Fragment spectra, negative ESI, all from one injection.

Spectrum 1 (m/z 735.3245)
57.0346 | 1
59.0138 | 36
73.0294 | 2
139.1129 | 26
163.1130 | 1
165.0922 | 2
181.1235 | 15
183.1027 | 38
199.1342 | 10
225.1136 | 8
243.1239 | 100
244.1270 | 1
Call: Candidate ion formulas, none certain: C37H51O15-, score 0.66. If right, neutral C37H52O15, [M-H]-. If C37H51O15-: peaks explained: 243.1239 C12H19O5-, 225.1136 C12H17O4-, 199.1342 C11H19O3-, 183.1027 C10H15O3-, 181.1235 C11H17O2-, 139.1129 C9H15O-, 59.0138 C2H3O2-. CE 27.5.

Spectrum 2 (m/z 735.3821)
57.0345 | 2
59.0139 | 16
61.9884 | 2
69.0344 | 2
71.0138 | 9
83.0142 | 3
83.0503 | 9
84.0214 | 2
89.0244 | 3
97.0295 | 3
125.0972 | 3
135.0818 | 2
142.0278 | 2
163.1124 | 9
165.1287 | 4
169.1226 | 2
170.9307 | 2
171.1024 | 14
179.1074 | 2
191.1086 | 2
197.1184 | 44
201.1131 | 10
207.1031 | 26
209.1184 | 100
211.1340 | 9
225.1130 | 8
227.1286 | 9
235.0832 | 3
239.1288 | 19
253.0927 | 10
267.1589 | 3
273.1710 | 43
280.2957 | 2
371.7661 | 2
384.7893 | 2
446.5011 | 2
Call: Candidate ion formulas, none certain: C35H59O16-, score 0.56. If C35H59O16-: peaks explained: 273.1710 C14H25O5-, 253.0927 C9H17O8-, 239.1288 C13H19O4-, 227.1286 C12H19O4-, 225.1130 C12H17O4-, 211.1340 C12H19O3-, 209.1184 C12H17O3-, 207.1031 C12H15O3-, 201.1131 C10H17O4-, 197.1184 C11H17O3-, 171.1024 C9H15O3-, 165.1287 C11H17O-, 163.1124 C11H15O-, 83.0503 C5H7O-, 71.0138 C3H3O2-, 59.0139 C2H3O2-. CE 27.5.

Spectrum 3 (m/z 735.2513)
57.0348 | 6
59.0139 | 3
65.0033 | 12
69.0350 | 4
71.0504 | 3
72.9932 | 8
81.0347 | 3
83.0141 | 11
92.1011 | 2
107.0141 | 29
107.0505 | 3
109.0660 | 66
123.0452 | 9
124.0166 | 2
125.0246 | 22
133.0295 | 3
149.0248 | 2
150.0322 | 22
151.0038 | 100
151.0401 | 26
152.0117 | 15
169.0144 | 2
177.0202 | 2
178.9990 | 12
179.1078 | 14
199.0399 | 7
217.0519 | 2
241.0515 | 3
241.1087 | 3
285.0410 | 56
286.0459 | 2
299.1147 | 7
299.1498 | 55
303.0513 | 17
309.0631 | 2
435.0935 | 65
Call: Ion formula probably C35H43O17-. CE 27.5.
Peak assignments: 435.0935 C20H19O11-; 303.0513 C15H11O7-; 299.1498 C15H23O6-; 299.1147 C14H19O7-; 285.0410 C15H9O6-; 199.0399 C12H7O3-; 179.1078 C11H15O2-; 152.0117 C7H4O4-•; 151.0401 C8H7O3-; 150.0322 C8H6O3-•; 125.0246 C6H5O3-; 123.0452 C7H7O2-; 109.0660 C7H9O-; 83.0141 C4H3O2-; 72.9932 C2HO3-; 65.0033 C4HO-; 57.0348 C3H5O-

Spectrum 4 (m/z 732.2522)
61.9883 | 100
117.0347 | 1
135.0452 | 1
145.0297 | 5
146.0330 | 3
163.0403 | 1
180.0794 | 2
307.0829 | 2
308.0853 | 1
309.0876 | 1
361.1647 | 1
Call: Unknown. CE 27.5.

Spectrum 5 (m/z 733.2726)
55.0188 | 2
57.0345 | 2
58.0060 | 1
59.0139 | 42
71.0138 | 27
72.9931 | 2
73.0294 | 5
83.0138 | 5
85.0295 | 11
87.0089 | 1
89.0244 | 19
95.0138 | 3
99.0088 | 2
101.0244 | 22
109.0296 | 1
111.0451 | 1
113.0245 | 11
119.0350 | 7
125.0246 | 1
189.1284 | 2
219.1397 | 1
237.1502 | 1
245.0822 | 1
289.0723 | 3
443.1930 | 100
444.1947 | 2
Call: Ion formula probably C36H45O16-. CE 27.5.
Peak assignments: 443.1930 C21H31O10-; 119.0350 C4H7O4-; 113.0245 C5H5O3-; 101.0244 C4H5O3-; 89.0244 C3H5O3-; 85.0295 C4H5O2-; 83.0138 C4H3O2-; 73.0294 C3H5O2-; 71.0138 C3H3O2-; 59.0139 C2H3O2-

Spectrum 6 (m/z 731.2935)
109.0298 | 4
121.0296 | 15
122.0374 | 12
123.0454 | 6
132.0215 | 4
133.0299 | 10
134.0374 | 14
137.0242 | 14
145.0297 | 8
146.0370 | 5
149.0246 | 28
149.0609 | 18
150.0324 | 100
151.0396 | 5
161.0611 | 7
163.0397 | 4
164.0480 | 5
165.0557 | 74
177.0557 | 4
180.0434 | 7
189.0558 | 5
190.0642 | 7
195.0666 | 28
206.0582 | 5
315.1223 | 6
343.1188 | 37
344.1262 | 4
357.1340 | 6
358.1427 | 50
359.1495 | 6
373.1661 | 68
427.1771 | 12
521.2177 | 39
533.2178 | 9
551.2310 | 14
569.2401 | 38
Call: Mass differences fit C6H10O5 to 569.2401, C6H12O6 to 551.2310. By mass alone: 137.0242 C7H5O3-, 123.0454 C7H7O2-. Candidate ion formulas, none certain: C37H47O15-, score 0.24; C38H43N4O11-, score 0.15. CE 27.5.

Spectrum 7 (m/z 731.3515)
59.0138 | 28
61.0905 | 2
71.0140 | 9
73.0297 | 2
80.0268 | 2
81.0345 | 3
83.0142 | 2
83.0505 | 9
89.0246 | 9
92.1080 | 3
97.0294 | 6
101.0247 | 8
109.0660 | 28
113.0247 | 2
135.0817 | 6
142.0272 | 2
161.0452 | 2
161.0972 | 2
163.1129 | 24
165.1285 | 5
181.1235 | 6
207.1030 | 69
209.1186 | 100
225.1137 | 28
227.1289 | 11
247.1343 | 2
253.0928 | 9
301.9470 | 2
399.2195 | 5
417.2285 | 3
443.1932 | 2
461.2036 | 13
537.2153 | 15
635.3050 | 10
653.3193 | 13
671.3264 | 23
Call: By mass alone: 165.1285 C11H17O-, 163.1129 C11H15O-, 135.0817 C9H11O-, 109.0660 C7H9O-, 101.0247 C4H5O3-, 97.0294 C5H5O2-, 89.0246 C3H5O3-, 83.0505 C5H7O-, 71.0140 C3H3O2-, 59.0138 C2H3O2-. CE 27.5.

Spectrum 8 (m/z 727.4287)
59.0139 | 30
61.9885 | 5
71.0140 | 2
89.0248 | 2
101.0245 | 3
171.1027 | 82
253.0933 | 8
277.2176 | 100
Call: Candidate ion formulas, none certain: C38H63O13-, score 0.53; C39H59N4O9-, score 0.09. If C38H63O13-: fragments: 277.2176 C18H29O2-, 253.0933 C9H17O8-, 171.1027 C9H15O3-, 59.0139 C2H3O2-. CE 27.5.

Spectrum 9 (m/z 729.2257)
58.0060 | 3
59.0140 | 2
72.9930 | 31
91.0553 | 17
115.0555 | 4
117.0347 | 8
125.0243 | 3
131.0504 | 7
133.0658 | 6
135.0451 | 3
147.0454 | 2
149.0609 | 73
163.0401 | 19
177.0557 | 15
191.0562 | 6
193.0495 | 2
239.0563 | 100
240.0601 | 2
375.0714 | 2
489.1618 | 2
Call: Ion formula probably C32H41O19-. CE 27.5.
Peak assignments: 239.0563 C11H11O6-; 191.0562 C7H11O6-; 177.0557 C10H9O3-; 163.0401 C9H7O3-; 149.0609 C9H9O2-; 133.0658 C9H9O-; 131.0504 C9H7O-; 117.0347 C8H5O-; 91.0553 C7H7-; 72.9930 C2HO3-
Structure candidates for C32H42O19 [M-H]-, most likely first: O=C(O)C1=COC(OC2OC(CO)C(O)C(O)C2O)C2C(COC(=O)C3=COC(OC4OC(CO)C(O)C(O)C4O)C4C(CO)=CCC34)=CCC12, p=13%; not listed, p=87%

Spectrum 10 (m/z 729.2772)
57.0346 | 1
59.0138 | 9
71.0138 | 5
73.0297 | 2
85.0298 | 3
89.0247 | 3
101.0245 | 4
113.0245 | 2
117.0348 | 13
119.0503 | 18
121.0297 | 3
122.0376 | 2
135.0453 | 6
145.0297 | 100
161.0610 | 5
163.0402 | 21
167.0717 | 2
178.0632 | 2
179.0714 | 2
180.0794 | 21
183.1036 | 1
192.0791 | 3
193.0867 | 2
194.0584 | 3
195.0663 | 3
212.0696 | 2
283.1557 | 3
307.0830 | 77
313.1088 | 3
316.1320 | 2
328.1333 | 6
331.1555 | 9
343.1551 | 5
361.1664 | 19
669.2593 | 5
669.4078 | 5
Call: Ion C37H45O15-, likely [M-H]- of C37H46O15; structure open. CE 27.5.
Peak assignments: 361.1664 C20H25O6-; 343.1551 C20H23O5-; 331.1555 C19H23O5-; 307.0830 C15H15O7-; 180.0794 C10H12O3-•; 163.0402 C9H7O3-; 161.0610 C10H9O2-; 145.0297 C9H5O2-; 135.0453 C8H7O2-; 119.0503 C8H7O-; 117.0348 C8H5O-; 71.0138 C3H3O2-; 59.0138 C2H3O2-

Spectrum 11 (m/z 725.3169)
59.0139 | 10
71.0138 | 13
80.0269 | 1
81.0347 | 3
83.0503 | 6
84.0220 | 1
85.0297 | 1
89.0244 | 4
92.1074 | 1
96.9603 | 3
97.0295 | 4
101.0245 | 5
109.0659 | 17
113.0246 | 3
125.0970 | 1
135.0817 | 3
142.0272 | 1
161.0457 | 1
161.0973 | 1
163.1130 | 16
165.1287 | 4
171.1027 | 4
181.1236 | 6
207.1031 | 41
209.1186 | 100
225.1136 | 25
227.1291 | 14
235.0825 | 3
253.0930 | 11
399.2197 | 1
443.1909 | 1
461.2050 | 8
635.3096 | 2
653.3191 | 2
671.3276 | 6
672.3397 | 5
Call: Candidate ion formulas, none certain: C39H49O13-, score 0.66. If right, neutral C39H50O13, [M-H]-. If C39H49O13-: fragment formulas: 461.2050 C21H33O11-, 253.0930 C9H17O8-, 227.1291 C12H19O4-, 225.1136 C12H17O4-, 209.1186 C12H17O3-, 207.1031 C12H15O3-, 181.1236 C11H17O2-, 163.1130 C11H15O-, 109.0659 C7H9O-, 101.0245 C4H5O3-, 89.0244 C3H5O3-, 83.0503 C5H7O-, 71.0138 C3H3O2-, 59.0139 C2H3O2-. CE 27.5.

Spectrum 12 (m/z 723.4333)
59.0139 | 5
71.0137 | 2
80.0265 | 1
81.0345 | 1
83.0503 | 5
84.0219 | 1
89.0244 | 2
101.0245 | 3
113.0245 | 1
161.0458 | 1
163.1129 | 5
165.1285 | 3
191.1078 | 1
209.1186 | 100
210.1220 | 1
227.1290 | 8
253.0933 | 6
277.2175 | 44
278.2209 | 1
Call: Candidate ion formulas, none certain: C39H63O12-, score 0.80. If C39H63O12-: assigned ions: 277.2175 C18H29O2-, 253.0933 C9H17O8-, 227.1290 C12H19O4-, 209.1186 C12H17O3-, 163.1129 C11H15O-, 83.0503 C5H7O-, 59.0139 C2H3O2-. CE 27.5.

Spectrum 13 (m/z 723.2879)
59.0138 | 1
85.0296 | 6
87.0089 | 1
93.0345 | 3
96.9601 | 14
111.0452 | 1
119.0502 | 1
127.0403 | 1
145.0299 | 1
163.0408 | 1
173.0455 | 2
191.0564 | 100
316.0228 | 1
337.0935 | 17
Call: Candidate ion formulas, none certain: C36H51O11S2-, score 0.64. If right, neutral C36H52O11S2, [M-H]-. If C36H51O11S2-: fragments: 96.9601 HO4S-, 85.0296 C4H5O2-. CE 27.5.

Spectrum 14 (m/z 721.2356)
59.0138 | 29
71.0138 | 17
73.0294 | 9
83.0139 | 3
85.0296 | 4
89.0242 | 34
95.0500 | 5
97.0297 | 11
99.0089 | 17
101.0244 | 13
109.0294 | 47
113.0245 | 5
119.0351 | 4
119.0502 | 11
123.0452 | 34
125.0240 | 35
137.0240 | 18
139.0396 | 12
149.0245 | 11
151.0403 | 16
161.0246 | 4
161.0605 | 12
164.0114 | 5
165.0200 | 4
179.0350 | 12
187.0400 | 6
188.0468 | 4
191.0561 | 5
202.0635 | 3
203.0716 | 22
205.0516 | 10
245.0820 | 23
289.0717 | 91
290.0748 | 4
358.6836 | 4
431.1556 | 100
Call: Ion formula probably C34H41O17-. CE 27.5.
Peak assignments: 431.1556 C19H27O11-; 289.0717 C15H13O6-; 245.0820 C14H13O4-; 205.0516 C11H9O4-; 203.0716 C12H11O3-; 191.0561 C7H11O6-; 187.0400 C11H7O3-; 179.0350 C9H7O4-; 165.0200 C8H5O4-; 161.0605 C10H9O2-; 161.0246 C9H5O3-; 151.0403 C8H7O3-; 149.0245 C8H5O3-; 139.0396 C7H7O3-; 137.0240 C7H5O3-; 125.0240 C6H5O3-; 123.0452 C7H7O2-; 119.0502 C8H7O-; 113.0245 C5H5O3-; 109.0294 C6H5O2-; 101.0244 C4H5O3-; 99.0089 C4H3O3-; 97.0297 C5H5O2-; 95.0500 C6H7O-; 89.0242 C3H5O3-; 73.0294 C3H5O2-; 71.0138 C3H3O2-; 59.0138 C2H3O2-

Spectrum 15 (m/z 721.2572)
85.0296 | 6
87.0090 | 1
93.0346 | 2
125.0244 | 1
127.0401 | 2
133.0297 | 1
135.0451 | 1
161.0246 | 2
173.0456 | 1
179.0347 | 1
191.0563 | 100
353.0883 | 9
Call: Candidate ion formulas, none certain: C31H45O19-, score 0.75. If C31H45O19-: main product ions: 353.0883 C16H17O9-, 191.0563 C7H11O6-, 85.0296 C4H5O2-. CE 27.5.

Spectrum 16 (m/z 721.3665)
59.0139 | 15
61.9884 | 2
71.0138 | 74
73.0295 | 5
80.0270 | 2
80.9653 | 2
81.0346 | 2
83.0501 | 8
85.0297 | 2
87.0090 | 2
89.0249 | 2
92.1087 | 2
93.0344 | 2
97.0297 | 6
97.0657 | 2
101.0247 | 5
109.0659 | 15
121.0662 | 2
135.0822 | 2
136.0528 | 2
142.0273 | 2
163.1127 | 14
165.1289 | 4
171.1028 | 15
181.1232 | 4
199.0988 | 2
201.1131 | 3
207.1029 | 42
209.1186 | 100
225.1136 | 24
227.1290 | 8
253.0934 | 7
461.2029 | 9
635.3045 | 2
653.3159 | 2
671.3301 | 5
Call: Candidate ion formulas, none certain: C34H57O16-, score 0.61. If C34H57O16-: assigned ions: 671.3301 C33H51O14-, 461.2029 C21H33O11-, 253.0934 C9H17O8-, 227.1290 C12H19O4-, 225.1136 C12H17O4-, 209.1186 C12H17O3-, 207.1029 C12H15O3-, 181.1232 C11H17O2-, 171.1028 C9H15O3-, 165.1289 C11H17O-, 163.1127 C11H15O-, 109.0659 C7H9O-, 101.0247 C4H5O3-, 97.0297 C5H5O2-, 83.0501 C5H7O-, 73.0295 C3H5O2-, 71.0138 C3H3O2-, 59.0139 C2H3O2-. CE 27.5.

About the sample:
Source given for the study: Illicium henryi
Instrument: Q Exactive
Data set: Reference metabolome of Illicium henryi, several tissues, redundant spectra removed
